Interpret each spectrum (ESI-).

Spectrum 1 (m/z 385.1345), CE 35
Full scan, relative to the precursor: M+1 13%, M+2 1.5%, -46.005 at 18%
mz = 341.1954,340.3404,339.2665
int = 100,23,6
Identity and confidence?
Ion formula C14H25O12-; adduct and structure open. Another ion of the same compound would help confirm this. Much of the strong signal is not assigned to this ion. Retention time: 23.3 min.

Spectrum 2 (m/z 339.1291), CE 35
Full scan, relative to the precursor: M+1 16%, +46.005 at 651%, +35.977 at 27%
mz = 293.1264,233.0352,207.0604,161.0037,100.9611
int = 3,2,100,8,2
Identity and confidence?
Ion formula C13H23O10-; adduct and structure open. A better scan would help confirm this. Much of the strong signal is not assigned to this ion. Retention time: 23.4 min.

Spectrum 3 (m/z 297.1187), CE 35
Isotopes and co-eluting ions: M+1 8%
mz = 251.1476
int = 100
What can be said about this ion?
Ion formula C11H21O9-; adduct and structure open. A better scan would help confirm this. Much of the strong signal is not assigned to this ion. Retention time: 23.4 min.

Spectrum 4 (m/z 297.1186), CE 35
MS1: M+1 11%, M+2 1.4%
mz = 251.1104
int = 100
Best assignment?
Ion formula probably C11H21O9-. Retention time: 23.4 min.

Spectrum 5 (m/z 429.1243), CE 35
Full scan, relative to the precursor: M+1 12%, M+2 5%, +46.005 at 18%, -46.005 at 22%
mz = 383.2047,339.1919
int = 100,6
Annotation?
Ion formula probably C15H25O14-. A better scan would help confirm this. Much of the strong signal is not assigned to this ion. Retention time: 23.5 min.

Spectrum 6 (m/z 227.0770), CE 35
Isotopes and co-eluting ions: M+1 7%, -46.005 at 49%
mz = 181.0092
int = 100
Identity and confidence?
Ion formula probably C7H15O8-. A better scan would help confirm this. Much of the strong signal is not assigned to this ion. Retention time: 23.8 min.

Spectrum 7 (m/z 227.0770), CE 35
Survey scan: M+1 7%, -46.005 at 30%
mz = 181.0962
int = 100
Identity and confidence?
Ion formula probably C7H15O8-. A better scan would help confirm this. Much of the strong signal is not assigned to this ion. Retention time: 23.9 min.

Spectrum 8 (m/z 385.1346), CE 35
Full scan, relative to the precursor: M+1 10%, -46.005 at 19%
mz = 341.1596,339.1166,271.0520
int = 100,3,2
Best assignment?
Ion formula probably C14H25O12-. Another ion of the same compound would help confirm this. Much of the strong signal is not assigned to this ion. Retention time: 24.1 min.

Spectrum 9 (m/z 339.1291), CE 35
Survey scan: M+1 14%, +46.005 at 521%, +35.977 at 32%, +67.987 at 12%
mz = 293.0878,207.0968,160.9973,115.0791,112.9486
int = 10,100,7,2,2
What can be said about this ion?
Ion formula C13H23O10-; adduct and structure open. A better scan would help confirm this. Much of the strong signal is not assigned to this ion. Retention time: 24.1 min.

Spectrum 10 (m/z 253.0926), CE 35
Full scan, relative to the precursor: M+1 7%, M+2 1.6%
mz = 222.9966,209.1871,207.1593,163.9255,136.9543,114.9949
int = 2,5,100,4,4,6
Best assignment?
Ion formula probably C9H17O8-. Much of the strong signal is not assigned to this ion. Retention time: 24.3 min.

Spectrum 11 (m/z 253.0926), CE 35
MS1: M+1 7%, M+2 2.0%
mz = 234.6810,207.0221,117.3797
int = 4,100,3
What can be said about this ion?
Ion formula probably C9H17O8-. A better scan would help confirm this. Much of the strong signal is not assigned to this ion. Retention time: 24.4 min.

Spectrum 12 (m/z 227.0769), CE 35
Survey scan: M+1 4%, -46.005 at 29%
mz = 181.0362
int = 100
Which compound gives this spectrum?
Ion formula probably C7H15O8-. Retention time: 24.4 min.
Assigned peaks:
- 181.0362: C5H9O7- loss of C2H6O

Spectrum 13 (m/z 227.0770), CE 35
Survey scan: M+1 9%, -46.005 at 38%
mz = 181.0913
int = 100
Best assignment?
Ion formula probably C7H15O8-. Another ion of the same compound would help confirm this. Much of the strong signal is not assigned to this ion. Retention time: 24.5 min.

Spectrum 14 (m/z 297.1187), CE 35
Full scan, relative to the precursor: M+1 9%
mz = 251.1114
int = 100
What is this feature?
Ion formula C11H21O9-; adduct and structure open. A better scan would help confirm this. Retention time: 24.7 min.

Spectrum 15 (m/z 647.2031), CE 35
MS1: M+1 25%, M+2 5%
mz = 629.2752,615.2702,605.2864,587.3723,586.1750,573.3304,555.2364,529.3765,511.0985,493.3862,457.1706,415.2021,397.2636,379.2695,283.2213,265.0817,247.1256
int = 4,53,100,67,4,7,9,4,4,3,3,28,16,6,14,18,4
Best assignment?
Ion formula probably C24H39O20-. A better scan would help confirm this. Much of the strong signal is not assigned to this ion. Retention time: 24.7 min.

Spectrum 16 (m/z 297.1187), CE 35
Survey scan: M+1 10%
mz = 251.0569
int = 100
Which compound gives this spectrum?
Ion formula C11H21O9-; adduct and structure open. A better scan would help confirm this. Much of the strong signal is not assigned to this ion. Retention time: 24.7 min.

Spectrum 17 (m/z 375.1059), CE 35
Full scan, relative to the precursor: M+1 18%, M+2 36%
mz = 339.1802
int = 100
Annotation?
Ion formula probably C13H24ClO10-. Another ion of the same compound would help confirm this. Much of the strong signal is not assigned to this ion. Retention time: 24.8 min.

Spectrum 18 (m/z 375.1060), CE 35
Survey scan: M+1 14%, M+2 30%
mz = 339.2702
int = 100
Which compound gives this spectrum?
Ion formula probably C13H24ClO10-. Another ion of the same compound would help confirm this. Much of the strong signal is not assigned to this ion. Retention time: 24.8 min.

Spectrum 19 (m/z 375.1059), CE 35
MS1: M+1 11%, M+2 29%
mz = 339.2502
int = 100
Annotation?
Ion formula probably C13H24ClO10-. Another ion of the same compound would help confirm this. Much of the strong signal is not assigned to this ion. Retention time: 24.8 min.

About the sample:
Listed for the study as a whole: Petroselinum crispum, blank sample
Mass spectrometer: LTQ-FT (Thermo Fisher Scientific)
Run details: organism: Petroselinum crispum; cultivar: Paramount; treatment: cultivation shelf grown
Title: LC-MS analysis of parsley
Repository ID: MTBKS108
